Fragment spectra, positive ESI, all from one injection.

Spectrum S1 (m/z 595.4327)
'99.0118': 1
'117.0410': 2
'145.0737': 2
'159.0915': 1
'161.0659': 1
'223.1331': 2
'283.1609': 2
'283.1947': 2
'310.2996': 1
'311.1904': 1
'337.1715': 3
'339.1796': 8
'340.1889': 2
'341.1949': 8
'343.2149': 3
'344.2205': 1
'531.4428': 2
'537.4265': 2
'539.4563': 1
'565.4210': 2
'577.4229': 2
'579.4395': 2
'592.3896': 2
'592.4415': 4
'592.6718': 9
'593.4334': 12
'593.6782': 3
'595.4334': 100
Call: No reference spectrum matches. No confident formula. Precursor loses CH2O to 565.4210. RT = 10.1 min

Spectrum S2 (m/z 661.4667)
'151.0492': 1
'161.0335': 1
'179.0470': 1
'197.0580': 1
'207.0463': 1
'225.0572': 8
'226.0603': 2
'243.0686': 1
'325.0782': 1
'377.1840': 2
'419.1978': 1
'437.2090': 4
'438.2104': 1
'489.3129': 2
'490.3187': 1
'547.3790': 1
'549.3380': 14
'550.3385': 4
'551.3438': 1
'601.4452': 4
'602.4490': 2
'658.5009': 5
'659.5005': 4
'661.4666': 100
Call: Tentative composition C37H66NaO8+. RT = 10.2 min

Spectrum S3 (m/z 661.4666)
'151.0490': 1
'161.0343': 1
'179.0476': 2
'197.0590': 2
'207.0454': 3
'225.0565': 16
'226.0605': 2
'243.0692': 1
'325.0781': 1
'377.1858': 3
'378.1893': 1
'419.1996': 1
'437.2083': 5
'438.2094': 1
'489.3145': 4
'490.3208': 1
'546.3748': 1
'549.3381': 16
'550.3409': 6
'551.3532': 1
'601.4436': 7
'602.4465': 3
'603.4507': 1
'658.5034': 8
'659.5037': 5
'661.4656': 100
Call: Tentative composition C37H66NaO8+. RT = 10.2 min

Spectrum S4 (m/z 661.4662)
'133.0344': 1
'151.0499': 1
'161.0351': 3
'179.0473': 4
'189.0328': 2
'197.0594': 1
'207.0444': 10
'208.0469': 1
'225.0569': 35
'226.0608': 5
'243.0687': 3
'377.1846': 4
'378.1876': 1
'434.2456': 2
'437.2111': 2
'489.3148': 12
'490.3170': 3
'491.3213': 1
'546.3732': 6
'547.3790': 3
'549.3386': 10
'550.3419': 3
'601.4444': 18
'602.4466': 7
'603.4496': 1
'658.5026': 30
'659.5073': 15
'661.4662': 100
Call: Tentative composition C37H66NaO8+. RT = 10.2 min

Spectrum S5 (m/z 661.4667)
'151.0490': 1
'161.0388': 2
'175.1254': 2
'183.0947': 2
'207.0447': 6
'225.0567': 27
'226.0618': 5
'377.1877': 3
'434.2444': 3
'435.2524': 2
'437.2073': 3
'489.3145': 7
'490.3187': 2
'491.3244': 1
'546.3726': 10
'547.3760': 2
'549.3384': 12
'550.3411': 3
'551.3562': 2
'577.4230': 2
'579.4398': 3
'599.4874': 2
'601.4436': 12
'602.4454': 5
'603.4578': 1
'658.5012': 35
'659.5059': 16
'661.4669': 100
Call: Tentative composition C37H66NaO8+. RT = 10.3 min

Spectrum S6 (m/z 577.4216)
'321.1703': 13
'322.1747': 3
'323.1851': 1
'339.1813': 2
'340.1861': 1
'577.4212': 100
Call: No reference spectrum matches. Tentative formulas, best first: C33H57N2O6+ (71% of fragment height). RT = 10.3 min

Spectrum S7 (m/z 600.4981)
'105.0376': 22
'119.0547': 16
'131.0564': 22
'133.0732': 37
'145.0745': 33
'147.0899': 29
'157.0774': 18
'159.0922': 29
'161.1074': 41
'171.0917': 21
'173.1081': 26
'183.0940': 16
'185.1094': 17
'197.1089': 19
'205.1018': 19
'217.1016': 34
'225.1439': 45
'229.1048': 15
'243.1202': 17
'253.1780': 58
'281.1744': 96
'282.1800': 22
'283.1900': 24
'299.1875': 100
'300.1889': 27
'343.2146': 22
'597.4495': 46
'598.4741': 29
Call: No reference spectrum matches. No confident formula. By mass alone: 171.0917 C11H11N2+, 161.1074 C10H13N2+. RT = 10.3 min

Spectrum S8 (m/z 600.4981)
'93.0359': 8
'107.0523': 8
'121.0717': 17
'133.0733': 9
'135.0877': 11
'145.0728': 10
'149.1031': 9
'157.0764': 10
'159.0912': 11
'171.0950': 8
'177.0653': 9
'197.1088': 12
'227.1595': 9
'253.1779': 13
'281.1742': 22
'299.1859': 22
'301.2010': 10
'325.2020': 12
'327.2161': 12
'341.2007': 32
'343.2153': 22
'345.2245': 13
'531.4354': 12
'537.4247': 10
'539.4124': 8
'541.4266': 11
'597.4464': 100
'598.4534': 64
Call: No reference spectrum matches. No confident formula. By mass alone: 157.0764 C10H9N2+. RT = 10.3 min

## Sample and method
Organism: Sarcophyton glaucum
Instrument: maXis
Genotype: clade D
Material: soft coral tissue, dried
Method: C18 reverse phase, ESI positive, maXis
Latitude and longitude as deposited: 7.08 N, 134.26 E
Extract: dichloromethane-methanol (1:1)
Data set: Sarcophyton coral samples from Palau
Tags: coral
